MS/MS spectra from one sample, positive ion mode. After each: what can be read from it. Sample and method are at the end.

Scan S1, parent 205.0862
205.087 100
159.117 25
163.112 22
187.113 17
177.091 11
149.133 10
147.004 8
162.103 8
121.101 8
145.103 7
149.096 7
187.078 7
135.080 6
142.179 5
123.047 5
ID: Tentative composition C12H13O3+. A better scan would help confirm this. tR 7.2 min.

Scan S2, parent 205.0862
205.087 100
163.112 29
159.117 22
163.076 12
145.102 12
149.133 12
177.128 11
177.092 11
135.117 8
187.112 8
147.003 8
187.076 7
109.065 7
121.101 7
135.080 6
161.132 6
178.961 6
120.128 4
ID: Tentative composition C12H13O3+. A better scan would help confirm this. tR 7.7 min.

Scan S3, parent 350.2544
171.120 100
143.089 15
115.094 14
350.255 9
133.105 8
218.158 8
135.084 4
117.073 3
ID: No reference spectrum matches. Formula candidates: C21H36NOS+ (82% of fragment height). tR 7.7 min.

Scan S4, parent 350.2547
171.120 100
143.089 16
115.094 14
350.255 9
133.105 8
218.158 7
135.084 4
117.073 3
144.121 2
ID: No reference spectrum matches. Formula candidates: C21H36NOS+ (82% of fragment height). tR 7.6 min.

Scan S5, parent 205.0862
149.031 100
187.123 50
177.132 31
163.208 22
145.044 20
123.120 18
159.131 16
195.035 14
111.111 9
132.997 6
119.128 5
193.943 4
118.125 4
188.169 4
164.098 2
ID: Tentative composition C12H13O3+. A better scan would help confirm this. Some main peaks are unassigned, so the spectrum may be mixed. tR 7.4 min.

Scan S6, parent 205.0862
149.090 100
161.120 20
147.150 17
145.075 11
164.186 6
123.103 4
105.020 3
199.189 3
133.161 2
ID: Tentative composition C12H13O3+. A better scan would help confirm this. Some main peaks are unassigned, so the spectrum may be mixed. tR 6.7 min.

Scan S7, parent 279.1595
149.024 100 C8H5O3+
279.159 14 C16H23O4+ (precursor)
109.102 2
ID: Likely Dibutyl phthalate, CCCCOC(=O)c1ccccc1C(=O)OCCCC or a close isomer (C16H22O4, [M+H]+). Class: Benzene and substituted derivatives. Estimated probability 0.77. tR 7.8 min.
Chance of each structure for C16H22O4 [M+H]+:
  Dibutyl phthalate, CCCCOC(=O)c1ccccc1C(=O)OCCCC, p=77%
  Diisobutyl phthalate, CC(C)COC(=O)c1ccccc1C(=O)OCC(C)C, p=12%
  other, p=11%

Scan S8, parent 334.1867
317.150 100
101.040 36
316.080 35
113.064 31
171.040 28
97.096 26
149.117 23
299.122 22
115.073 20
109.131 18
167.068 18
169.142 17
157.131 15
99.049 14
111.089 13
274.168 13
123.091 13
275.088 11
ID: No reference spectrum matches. No formula scored well. Neutral losses: C2H4O2 to 274.168. Small ions: 149.117 C7H17O3+. tR 7.1 min.

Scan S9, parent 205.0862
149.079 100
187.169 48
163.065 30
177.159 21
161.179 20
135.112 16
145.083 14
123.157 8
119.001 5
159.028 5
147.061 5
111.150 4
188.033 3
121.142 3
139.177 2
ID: The ion is C12H13O3+. A better scan would help confirm this. Some main peaks are unassigned, so the spectrum may be mixed. tR 6.9 min.

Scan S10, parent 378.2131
280.055 100
97.064 94 C6H9O+
262.044 88
113.060 85 C6H9O2+
141.091 83 C8H13O2+
123.081 82 C8H11O+
99.044 79 C5H7O2+
164.891 61
115.075 60 C6H11O2+
375.304 57
227.087 56
280.274 50
99.974 47
ID: Tentative composition C17H32NO8+. This spectrum alone may not be enough to confirm it. Estimated probability 0.52. tR 7.8 min.

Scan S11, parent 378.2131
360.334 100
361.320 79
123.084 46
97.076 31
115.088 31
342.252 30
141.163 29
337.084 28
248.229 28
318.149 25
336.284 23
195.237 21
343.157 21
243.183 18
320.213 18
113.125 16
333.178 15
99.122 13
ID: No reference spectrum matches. No formula scored well. Small ions: 141.163 C10H21+, 115.088 C5H11N2O+. tR 7.1 min.

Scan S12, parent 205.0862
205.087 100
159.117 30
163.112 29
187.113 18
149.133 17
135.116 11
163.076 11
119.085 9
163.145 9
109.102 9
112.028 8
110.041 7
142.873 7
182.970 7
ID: Tentative composition C12H13O3+. A better scan would help confirm this. tR 7.0 min.

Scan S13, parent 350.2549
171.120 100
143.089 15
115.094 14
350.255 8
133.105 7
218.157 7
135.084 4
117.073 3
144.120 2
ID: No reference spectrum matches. Formula candidates: C18H40NOS2+ (82% of fragment height). tR 7.2 min.

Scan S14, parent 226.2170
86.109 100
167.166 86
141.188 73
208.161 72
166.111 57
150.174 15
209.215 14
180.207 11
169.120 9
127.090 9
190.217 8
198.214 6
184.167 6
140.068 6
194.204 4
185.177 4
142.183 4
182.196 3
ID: Tentative composition C14H28NO+. tR 7.8 min.

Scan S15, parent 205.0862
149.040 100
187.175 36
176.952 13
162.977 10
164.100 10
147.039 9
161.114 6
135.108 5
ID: Tentative composition C12H13O3+. A better scan would help confirm this. Some main peaks are unassigned, so the spectrum may be mixed. tR 7.2 min.

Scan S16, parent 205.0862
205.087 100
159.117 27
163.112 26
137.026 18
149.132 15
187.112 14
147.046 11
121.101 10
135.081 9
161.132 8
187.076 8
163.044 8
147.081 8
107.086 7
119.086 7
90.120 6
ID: The ion is C12H13O3+. A better scan would help confirm this. tR 6.8 min.

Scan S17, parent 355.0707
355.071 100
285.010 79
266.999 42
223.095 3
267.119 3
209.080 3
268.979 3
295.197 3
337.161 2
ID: Likely siloxane background ion. Estimated probability 0.95. tR 7.5 min.

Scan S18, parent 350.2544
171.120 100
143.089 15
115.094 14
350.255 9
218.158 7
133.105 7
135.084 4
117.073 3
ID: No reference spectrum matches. Formula candidates: C21H36NOS+ (82% of fragment height). tR 7.4 min.

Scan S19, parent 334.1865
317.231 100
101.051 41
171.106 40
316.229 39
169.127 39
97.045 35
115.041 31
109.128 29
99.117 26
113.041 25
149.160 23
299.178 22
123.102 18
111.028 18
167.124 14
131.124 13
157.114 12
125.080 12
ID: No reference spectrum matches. No formula scored well. Small ions: 99.117 C7H15+. tR 6.7 min.

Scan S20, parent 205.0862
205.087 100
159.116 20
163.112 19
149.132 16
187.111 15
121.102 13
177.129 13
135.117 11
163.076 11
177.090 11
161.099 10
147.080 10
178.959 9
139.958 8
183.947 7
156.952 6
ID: Tentative composition C12H13O3+. A better scan would help confirm this. tR 6.7 min.

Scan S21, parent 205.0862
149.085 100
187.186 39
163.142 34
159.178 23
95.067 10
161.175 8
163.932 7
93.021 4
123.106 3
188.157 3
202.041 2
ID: Tentative composition C12H13O3+. A better scan would help confirm this. Some main peaks are unassigned, so the spectrum may be mixed. tR 7.5 min.

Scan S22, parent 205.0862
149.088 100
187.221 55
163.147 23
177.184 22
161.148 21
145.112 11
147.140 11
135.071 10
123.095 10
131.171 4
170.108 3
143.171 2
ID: Tentative composition C12H13O3+. A better scan would help confirm this. Some main peaks are unassigned, so the spectrum may be mixed. tR 7.7 min.

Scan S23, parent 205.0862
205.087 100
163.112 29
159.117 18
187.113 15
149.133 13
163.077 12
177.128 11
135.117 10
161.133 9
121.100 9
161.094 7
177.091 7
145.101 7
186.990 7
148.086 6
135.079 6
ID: The ion is C12H13O3+. A better scan would help confirm this. tR 7.4 min.

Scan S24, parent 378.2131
99.044 100 C5H7O2+
123.081 79 C8H11O+
101.059 64 C5H9O2+
97.065 56 C6H9O+
360.288 53
113.060 52 C6H9O2+
116.008 44
220.003 43
232.879 40
162.195 40
293.046 36
174.134 34
ID: Tentative composition C17H32NO8+. This spectrum alone may not be enough to confirm it. Estimated probability 0.56. tR 7.2 min.
Chance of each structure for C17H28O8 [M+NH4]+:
  C(OCC(COCC1CO1)(COCC1CO1)COCC1CO1)C1CO1, p=13%
  other, p=87%

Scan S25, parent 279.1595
149.024 100 C8H5O3+
279.157 10 C16H23O4+ (precursor)
137.097 3
261.220 3
ID: [M+H]+ of C16H22O4; a weak lead is Dibutyl phthalate, CCCCOC(=O)c1ccccc1C(=O)OCCCC or something close to it. Class: Benzene and substituted derivatives. Estimated probability 0.51. tR 6.6 min.
Chance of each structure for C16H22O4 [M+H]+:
  Dibutyl phthalate, CCCCOC(=O)c1ccccc1C(=O)OCCCC, p=51%
  Diisobutyl phthalate, CC(C)COC(=O)c1ccccc1C(=O)OCC(C)C, p=7%
  MEHP, CCCCC(CC)COC(=O)c1ccccc1C(=O)O, p=5%
  other, p=37%

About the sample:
Acquired on: LTQ Velos ETD
Run details: run type: blank; method: lipidomics LC-MS/MS positive mode
Dataset: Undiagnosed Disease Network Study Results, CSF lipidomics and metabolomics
